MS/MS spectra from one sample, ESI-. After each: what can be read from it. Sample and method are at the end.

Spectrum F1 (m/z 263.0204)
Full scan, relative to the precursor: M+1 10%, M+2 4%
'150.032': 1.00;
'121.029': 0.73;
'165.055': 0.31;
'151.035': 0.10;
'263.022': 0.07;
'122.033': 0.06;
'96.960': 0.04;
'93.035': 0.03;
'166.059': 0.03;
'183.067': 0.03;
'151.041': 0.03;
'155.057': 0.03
Tentative composition C9H11O7S-. (p = 0.65). RT 65 s. Energy setting: 15.
Chance of each structure for C9H12O7S [M-H]-: 46% COc1cc(C(O)CO)ccc1OS(=O)(=O)O; 54% something else
Peaks: 263.022 = C9H11O7S- (precursor); 165.055 = C9H9O3-; 121.029 = C7H5O2-

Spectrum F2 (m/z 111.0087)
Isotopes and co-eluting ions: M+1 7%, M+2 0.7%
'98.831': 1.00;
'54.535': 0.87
Tentative composition C5H3O3-. This scan alone may not settle the call. Much of the strong signal is not assigned to this ion. RT 71 s. Energy setting: 15.

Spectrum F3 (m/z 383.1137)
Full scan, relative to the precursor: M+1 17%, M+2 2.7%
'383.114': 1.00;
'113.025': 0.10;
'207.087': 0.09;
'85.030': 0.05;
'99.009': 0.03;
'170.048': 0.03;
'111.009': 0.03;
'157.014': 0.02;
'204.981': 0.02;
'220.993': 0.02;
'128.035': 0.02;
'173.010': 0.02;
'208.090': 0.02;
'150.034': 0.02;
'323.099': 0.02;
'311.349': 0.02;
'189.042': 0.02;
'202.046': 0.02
Tentative composition C21H19O7-. RT 71 s. Energy setting: 15.

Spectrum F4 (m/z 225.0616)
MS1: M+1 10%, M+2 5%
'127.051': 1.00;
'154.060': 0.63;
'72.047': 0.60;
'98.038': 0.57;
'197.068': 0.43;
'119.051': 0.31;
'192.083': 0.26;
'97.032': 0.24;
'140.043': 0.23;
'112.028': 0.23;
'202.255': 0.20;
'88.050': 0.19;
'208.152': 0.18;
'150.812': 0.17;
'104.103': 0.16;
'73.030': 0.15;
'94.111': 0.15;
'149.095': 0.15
Tentative composition C8H9N4O4-. This scan alone may not settle the call. RT 72 s. Energy setting: 15.

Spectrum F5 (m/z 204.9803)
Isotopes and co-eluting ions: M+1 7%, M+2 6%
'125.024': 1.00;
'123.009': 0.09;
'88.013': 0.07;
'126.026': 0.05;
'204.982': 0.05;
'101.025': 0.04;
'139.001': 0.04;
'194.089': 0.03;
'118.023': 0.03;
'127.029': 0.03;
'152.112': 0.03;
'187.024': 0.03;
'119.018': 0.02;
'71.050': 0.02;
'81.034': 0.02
Likely formula C6H6O6S ([M-H]-, ion C6H5O6S-). Class: Organic sulfuric acids and derivatives. This scan alone may not settle the call. (p = 0.89). RT 73 s. Energy setting: 15.
Peaks: 204.982 = C6H5O6S- (precursor); 125.024 = C6H5O3-; 101.025 = C4H5O3-

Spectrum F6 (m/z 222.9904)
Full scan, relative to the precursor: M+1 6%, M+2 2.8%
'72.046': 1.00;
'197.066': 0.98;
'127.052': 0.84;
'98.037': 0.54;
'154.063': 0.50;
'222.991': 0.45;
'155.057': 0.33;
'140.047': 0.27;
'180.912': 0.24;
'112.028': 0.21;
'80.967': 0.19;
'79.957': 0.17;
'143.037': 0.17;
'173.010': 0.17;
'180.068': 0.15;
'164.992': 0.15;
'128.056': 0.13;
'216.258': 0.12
Tentative composition C6H7O7S-. This scan alone may not settle the call. Much of the strong signal is not assigned to this ion. RT 76 s. Energy setting: 15.

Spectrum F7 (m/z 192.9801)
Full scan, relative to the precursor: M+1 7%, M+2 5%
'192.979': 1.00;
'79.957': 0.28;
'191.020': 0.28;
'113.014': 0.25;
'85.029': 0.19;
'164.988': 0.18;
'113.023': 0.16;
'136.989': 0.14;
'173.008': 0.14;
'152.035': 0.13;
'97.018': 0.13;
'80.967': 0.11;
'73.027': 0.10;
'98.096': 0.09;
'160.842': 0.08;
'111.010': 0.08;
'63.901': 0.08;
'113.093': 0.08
Composition C5H5O6S-; not identified further. This scan alone may not settle the call. RT 77 s. Energy setting: 15.

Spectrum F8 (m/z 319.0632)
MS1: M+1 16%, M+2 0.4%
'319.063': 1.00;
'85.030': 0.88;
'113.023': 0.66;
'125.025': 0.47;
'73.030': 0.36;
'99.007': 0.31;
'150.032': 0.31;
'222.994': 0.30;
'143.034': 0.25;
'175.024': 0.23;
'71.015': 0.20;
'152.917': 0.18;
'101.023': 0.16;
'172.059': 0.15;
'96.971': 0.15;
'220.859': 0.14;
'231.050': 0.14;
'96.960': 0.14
Unassigned. RT 77 s. Energy setting: 15.

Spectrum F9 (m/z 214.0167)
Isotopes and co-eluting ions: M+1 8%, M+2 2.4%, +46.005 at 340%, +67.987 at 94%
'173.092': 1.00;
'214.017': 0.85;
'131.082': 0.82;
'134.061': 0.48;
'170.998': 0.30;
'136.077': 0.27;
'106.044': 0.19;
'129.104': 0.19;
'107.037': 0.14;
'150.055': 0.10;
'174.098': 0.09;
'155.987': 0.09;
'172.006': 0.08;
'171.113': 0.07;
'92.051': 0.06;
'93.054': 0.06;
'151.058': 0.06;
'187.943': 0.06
Tentative composition C8H8NO4S-. This scan alone may not settle the call. Much of the strong signal is not assigned to this ion. RT 79 s. Energy setting: 15.

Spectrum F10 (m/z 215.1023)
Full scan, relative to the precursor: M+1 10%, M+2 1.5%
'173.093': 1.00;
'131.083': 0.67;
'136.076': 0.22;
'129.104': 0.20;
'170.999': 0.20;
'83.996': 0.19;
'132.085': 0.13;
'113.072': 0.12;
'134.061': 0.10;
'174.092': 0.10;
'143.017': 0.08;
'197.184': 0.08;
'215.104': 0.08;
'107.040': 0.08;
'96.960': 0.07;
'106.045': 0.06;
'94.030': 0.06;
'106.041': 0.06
[M-H]- of C9H16N2O4; best candidate, uncertain: 2,5-Bis(acetylamino)pentanoic acid, CC(=O)NCCCC(NC(C)=O)C(=O)O. Class: Carboxylic acids and derivatives. (p = 0.58). RT 81 s. Energy setting: 15.
Chance of each structure for C9H16N2O4 [M-H]-: 58% 2,5-Bis(acetylamino)pentanoic acid, CC(=O)NCCCC(NC(C)=O)C(=O)O; 42% something else
Peaks: 215.104 = C9H15N2O4- (precursor); 173.093 = C7H13N2O3-; 136.076 = C8H10NO-; 134.061 = C8H8NO-; 131.083 = C5H11N2O2-; 129.104 = C6H13N2O-; 113.072 = C5H9N2O-; 94.030 = C5H4NO-

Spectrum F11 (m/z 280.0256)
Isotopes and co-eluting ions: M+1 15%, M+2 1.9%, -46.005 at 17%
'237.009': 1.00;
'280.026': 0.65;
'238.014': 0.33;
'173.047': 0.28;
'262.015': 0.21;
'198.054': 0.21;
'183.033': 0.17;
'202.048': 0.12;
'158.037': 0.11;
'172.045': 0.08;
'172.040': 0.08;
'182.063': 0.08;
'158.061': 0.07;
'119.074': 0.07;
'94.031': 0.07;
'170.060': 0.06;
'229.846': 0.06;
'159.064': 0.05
Tentative composition C10H11NNaO5S-. Another ion of the same compound would help confirm this. (p = 0.68). RT 86 s. Energy setting: 15.
Peaks: 280.026 = C10H11NNaO5S- (precursor); 262.015 = C10H9NNaO4S-; 202.048 = C9H9NNaO3-; 198.054 = C10H9NNaO2-; 173.047 = C7H9O5-; 172.045 = C7H10NO2S-; 170.060 = C9H9NNaO-; 94.031 = C5H4NO-

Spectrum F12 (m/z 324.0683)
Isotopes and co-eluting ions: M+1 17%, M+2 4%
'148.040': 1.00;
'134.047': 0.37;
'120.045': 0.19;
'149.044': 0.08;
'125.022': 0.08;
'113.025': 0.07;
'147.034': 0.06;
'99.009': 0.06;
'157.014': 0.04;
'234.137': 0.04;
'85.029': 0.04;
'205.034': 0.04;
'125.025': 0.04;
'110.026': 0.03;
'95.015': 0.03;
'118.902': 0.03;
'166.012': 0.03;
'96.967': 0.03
Formula candidates: C9H14N3O10-, score 0.18. RT 89 s. Energy setting: 15.

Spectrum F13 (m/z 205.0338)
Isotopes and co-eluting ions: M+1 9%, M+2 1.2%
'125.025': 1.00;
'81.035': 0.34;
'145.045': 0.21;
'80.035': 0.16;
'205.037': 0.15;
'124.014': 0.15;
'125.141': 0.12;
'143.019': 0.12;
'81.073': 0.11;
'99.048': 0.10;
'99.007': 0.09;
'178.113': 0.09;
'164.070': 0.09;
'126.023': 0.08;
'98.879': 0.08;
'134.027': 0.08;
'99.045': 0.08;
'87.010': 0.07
Tentative composition C7H9O7-. Class: Carboxylic acids and derivatives. (p = 0.68). RT 90 s. Energy setting: 15.
Chance of each structure for C7H10O7 [M-H]-: 47% Homocitric acid, O=C(O)CCC(O)(CC(=O)O)C(=O)O; 3% 2-methylcitrate, CC(C(=O)O)C(O)(CC(=O)O)C(=O)O; 50% something else
Peaks: 205.037 = C7H9O7- (precursor); 125.025 = C6H5O3-; 99.045 = C5H7O2-; 99.007 = C4H3O3-; 87.010 = C3H3O3-; 81.035 = C5H5O-

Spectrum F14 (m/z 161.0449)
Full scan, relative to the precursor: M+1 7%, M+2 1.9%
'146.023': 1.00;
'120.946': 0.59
Composition C6H9O5-; not identified further. This scan alone may not settle the call. (p = 0.95). RT 91 s. Energy setting: 15.
Chance of each structure for C6H10O5 [M-H]-: 24% 2,2-dihydroxy-3-oxohexanoic acid, CCCC(=O)C(O)(O)C(=O)O; 7% 6,6-dihydroxy-2-oxohexanoic acid, O=C(O)C(=O)CCCC(O)O; 6% 4-(dihydroxymethyl)oxolane-3-carboxylic acid, O=C(O)C1COCC1C(O)O; 63% something else

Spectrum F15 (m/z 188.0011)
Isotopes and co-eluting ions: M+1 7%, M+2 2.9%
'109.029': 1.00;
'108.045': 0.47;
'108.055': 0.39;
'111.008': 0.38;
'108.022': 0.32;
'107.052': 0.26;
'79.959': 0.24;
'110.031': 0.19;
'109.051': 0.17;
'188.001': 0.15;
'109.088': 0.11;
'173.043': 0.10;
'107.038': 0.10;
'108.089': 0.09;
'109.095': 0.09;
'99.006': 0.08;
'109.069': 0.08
Likely formula C6H7NO4S ([M-H]-, ion C6H6NO4S-). This scan alone may not settle the call. (p = 0.92). RT 94 s. Energy setting: 15.
Peaks: 188.001 = C6H6NO4S- (precursor); 111.008 = C5H3O3-; 109.029 = C6H5O2-; 108.045 = C6H6NO-

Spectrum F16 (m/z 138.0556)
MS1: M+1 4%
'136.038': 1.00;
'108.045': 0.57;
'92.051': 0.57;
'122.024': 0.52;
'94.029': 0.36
Composition C7H8NO2-; not identified further. (p = 0.98). RT 94 s. Energy setting: 15.
Peaks: 122.024 = C6H4NO2-; 108.045 = C6H6NO-; 94.029 = C5H4NO-; 92.051 = C6H6N-

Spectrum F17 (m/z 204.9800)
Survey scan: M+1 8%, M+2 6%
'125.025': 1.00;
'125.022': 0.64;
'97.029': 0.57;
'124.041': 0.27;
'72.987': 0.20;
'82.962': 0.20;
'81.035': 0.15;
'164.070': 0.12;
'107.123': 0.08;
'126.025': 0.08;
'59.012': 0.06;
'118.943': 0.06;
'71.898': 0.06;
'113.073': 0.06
Likely formula C6H6O6S ([M-H]-, ion C6H5O6S-). Class: Organic sulfuric acids and derivatives. This scan alone may not settle the call. (p = 0.89). RT 98 s. Energy setting: 15.
Peaks: 125.025 = C6H5O3-; 97.029 = C5H5O2-; 81.035 = C5H5O-

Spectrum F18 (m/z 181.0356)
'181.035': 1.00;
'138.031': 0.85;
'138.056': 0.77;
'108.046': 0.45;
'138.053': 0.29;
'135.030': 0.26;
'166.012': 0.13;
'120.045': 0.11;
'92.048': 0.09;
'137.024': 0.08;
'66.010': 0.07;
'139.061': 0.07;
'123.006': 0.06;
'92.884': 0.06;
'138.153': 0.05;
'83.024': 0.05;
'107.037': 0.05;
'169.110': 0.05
Mass differences fit HNCO to 138.031, CH2O2 to 135.030. RT 101 s. Energy setting: 15.

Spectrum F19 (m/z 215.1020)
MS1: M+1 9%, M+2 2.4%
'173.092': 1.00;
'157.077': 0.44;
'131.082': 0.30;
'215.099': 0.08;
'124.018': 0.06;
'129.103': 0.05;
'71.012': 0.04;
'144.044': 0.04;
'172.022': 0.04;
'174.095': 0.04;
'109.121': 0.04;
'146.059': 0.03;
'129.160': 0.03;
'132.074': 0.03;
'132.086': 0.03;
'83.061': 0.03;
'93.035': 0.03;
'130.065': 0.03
[M-H]- of C9H16N2O4; best candidate, uncertain: 2,5-Bis(acetylamino)pentanoic acid, CC(=O)NCCCC(NC(C)=O)C(=O)O. (p = 0.58). RT 101 s. Energy setting: 15.
Chance of each structure for C9H16N2O4 [M-H]-: 58% 2,5-Bis(acetylamino)pentanoic acid, CC(=O)NCCCC(NC(C)=O)C(=O)O; 42% something else
Peaks: 173.092 = C7H13N2O3-; 131.082 = C5H11N2O2-; 129.103 = C6H13N2O-

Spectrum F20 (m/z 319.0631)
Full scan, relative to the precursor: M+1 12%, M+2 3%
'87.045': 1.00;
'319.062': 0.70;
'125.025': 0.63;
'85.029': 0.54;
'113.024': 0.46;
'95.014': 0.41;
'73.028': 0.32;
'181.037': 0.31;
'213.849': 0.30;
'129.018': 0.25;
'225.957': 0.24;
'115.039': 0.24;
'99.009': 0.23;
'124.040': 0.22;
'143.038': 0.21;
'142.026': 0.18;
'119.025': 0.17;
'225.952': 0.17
Unknown. RT 102 s. Energy setting: 15.

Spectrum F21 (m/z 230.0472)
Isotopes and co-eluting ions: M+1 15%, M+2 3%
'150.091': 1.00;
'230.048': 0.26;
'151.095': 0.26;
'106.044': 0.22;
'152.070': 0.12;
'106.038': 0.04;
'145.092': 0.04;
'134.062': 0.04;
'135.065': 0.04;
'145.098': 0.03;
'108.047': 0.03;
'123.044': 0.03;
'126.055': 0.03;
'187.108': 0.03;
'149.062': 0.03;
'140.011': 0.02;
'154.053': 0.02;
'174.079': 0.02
Likely formula C9H13NO4S ([M-H]-, ion C9H12NO4S-). Class: Organic sulfuric acids and derivatives. (p = 0.85). RT 103 s. Energy setting: 15.
Chance of each structure for C9H13NO4S [M-H]-: 13% CN(C)Cc1cccc(OS(=O)(=O)O)c1 (in silico); 87% something else
Peaks: 230.048 = C9H12NO4S- (precursor); 152.070 = C8H10NO2-; 150.091 = C9H12NO-

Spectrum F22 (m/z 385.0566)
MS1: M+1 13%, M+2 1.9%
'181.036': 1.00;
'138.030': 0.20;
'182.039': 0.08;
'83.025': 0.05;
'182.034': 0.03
Formula candidates: C13H14N4O8P-, score 0.32. RT 104 s. Energy setting: 15.

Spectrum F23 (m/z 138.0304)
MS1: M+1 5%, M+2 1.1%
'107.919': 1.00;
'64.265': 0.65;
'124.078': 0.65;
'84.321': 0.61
Composition C5H4N3O2-; not identified further. Possibly formed in the source. Much of the strong signal is not assigned to this ion. RT 106 s. Energy setting: 15.

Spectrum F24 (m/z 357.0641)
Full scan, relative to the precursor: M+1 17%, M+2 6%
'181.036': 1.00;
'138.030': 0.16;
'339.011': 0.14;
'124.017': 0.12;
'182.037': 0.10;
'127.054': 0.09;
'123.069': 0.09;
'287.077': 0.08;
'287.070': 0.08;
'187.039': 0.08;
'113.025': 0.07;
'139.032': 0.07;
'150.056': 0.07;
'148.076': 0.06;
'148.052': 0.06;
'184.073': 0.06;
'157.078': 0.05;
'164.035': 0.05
Not annotated. RT 108 s. Energy setting: 15.

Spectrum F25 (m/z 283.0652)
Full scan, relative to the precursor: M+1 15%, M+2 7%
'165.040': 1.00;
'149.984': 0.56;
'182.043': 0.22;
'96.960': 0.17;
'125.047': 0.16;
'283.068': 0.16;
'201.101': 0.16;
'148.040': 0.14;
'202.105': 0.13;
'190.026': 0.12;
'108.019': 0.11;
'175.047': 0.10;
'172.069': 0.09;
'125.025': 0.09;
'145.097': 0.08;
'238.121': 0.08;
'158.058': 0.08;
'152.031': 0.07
Unassigned. RT 112 s. Energy setting: 15.

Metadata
MS platform: Waters SYNAPT G2-S
